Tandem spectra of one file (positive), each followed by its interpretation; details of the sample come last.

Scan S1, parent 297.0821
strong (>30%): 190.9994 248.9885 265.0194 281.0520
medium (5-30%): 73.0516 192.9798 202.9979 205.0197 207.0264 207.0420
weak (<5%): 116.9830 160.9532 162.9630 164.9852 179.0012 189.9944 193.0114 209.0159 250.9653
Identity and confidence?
Reads as siloxane background ion. RT = 8 s

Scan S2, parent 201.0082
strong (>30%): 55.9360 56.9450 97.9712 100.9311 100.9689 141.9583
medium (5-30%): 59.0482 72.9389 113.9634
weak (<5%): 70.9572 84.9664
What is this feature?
Reads as inorganic or metal-containing ion. RT = 9 s

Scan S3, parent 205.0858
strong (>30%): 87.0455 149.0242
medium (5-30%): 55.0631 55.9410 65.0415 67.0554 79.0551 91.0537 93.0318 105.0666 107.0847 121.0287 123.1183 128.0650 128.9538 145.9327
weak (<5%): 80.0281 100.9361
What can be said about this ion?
Best ion formula, uncertain: C12H13O3+. RT = 9 s

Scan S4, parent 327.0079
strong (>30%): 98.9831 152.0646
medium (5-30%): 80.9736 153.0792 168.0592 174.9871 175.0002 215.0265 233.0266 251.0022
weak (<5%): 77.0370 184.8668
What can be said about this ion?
Best ion formula, uncertain: C9H19Cl3O4P+. This spectrum alone may not be enough to confirm it. RT = 9 s

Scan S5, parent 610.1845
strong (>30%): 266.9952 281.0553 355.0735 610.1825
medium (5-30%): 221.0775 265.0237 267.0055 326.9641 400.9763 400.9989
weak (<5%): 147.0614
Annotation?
Reads as siloxane background ion. RT = 9 s

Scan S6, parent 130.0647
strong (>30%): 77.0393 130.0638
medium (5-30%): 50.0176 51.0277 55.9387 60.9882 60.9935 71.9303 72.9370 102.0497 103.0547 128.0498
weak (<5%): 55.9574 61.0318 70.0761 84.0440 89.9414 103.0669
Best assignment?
Neutral losses: HCN to 103.0547. Tentative formulas, best first: C9H8N+ 0.75. Under C9H8N+: main product ions: 103.0547 C8H7+, 77.0393 C6H5+. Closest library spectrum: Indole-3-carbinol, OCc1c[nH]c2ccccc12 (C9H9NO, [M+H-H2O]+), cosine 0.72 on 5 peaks; too weak to name it. RT = 11 s

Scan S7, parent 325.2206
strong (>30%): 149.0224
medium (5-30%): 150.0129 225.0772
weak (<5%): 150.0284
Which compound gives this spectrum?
Best ion formula, uncertain: C18H30NO4+. The selected precursor is its M+1 isotope peak. RT = 11 s

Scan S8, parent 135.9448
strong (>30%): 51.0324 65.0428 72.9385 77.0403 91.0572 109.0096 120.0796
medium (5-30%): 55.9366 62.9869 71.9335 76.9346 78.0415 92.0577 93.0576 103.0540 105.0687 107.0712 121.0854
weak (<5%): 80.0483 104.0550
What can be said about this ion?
No confident match or formula. RT = 18 s

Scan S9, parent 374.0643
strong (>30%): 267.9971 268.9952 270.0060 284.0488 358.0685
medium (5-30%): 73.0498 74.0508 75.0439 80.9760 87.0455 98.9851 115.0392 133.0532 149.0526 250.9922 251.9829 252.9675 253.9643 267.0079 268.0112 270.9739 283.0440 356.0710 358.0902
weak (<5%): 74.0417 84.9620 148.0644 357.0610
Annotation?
Low-mass fragments fit 115.0392 C5H7O3+, 75.0439 C3H7O2+. RT = 25 s

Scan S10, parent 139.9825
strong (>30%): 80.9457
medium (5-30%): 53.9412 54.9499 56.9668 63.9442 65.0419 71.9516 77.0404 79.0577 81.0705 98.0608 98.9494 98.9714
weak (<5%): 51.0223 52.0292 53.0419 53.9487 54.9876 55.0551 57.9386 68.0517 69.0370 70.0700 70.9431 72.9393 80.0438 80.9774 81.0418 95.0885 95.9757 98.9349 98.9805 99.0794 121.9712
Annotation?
Reads as inorganic or metal-containing ion. RT = 26 s

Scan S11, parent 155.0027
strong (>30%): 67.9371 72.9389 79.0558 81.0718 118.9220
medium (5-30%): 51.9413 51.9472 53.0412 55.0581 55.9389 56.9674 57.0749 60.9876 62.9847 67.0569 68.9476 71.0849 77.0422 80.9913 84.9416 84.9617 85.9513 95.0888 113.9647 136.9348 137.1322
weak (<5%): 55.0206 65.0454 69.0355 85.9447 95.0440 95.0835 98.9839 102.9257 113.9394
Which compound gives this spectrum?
No confident match or formula. RT = 26 s

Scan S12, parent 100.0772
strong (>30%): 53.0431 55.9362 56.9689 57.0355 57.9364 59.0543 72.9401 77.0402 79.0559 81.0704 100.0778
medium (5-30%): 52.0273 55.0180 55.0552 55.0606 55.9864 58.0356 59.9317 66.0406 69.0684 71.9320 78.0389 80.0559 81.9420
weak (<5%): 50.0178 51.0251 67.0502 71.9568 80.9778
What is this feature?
Neutral losses: CH3NO to 55.0552. Low-mass fragments fit 55.0552 C4H7+, 55.0180 C3H3O+. RT = 37 s

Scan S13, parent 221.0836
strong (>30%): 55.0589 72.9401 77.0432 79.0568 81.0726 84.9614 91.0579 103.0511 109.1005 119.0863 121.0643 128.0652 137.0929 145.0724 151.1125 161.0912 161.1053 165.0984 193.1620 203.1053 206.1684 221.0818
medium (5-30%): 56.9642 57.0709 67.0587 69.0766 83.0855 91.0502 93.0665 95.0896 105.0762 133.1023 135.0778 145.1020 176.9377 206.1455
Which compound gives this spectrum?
Low-mass fragments fit 145.1020 C11H13+, 133.1023 C10H13+, 119.0863 C9H11+, 83.0855 C6H11+, 57.0709 C4H9+. RT = 47 s

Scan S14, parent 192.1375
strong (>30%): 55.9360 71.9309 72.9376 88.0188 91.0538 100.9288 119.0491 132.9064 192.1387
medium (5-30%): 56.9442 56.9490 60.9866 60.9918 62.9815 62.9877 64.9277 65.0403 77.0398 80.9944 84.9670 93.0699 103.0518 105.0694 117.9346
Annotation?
Ion C12H18NO+, likely [M+H]+ of C12H17NO; structure open. Some main peaks are unassigned, so the spectrum may be mixed. RT = 51 s

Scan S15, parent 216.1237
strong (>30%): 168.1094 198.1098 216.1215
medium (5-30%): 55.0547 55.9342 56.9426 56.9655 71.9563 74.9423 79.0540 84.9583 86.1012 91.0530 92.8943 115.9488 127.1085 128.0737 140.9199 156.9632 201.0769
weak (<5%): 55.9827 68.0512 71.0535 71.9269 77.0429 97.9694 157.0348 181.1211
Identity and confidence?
Low-mass fragments fit 79.0540 C6H7+, 55.0547 C4H7+. RT = 52 s

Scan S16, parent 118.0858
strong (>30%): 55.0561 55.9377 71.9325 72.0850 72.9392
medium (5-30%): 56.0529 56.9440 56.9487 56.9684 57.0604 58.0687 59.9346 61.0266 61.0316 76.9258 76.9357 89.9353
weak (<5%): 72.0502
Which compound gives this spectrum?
The ion is C5H12NO2+. Some main peaks are unassigned, so the spectrum may be mixed. RT = 53 s

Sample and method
Source given for the study: vinegar
MS platform: Agilent 5977B,  TripleTOF5600
Material: commercial vinegar
Dataset: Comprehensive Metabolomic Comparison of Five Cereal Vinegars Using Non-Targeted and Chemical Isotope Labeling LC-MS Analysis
